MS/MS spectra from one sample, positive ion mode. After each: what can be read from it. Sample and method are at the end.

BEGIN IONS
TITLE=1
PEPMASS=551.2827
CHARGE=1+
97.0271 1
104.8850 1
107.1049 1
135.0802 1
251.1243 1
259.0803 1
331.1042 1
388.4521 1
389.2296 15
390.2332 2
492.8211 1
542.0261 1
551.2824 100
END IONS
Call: By mass alone: 135.0802 C9H11O+. RT = 266 s

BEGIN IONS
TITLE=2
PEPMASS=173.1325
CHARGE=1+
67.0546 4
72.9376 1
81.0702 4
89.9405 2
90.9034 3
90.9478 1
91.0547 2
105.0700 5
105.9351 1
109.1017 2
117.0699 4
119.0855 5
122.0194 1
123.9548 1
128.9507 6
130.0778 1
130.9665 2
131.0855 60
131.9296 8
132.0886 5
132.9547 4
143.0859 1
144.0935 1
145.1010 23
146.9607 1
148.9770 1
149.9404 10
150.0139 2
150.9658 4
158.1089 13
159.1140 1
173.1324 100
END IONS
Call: By mass alone: 131.0855 C10H11+, 119.0855 C9H11+, 117.0699 C9H9+, 105.0700 C8H9+, 81.0702 C6H9+, 67.0546 C5H7+. RT = 266 s

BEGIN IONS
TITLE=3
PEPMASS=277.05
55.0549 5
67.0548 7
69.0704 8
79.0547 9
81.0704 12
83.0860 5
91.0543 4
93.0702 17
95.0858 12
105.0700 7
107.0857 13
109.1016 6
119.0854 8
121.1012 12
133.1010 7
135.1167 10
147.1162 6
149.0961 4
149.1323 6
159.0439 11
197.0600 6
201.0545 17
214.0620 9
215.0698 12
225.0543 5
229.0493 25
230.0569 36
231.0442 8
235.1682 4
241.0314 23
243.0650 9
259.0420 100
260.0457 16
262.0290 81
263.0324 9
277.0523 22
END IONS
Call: By mass alone: 95.0858 C7H11+, 93.0702 C7H9+, 81.0704 C6H9+, 79.0547 C6H7+, 69.0704 C5H9+, 67.0548 C5H7+. RT = 267 s

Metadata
Organism: Euphorbiaceae
Acquired on: Q-Exactive Plus
Preparation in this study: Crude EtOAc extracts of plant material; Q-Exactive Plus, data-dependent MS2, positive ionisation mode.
Extract: ethyl acetate
Setting: New Caledonia
Method: Q-Exactive Plus, ddMS2, positive mode
Material: plant crude extract
Dataset: New Caledonian Euphorbiaceae part1
Tags: euphorbiaceae, new-caledonia
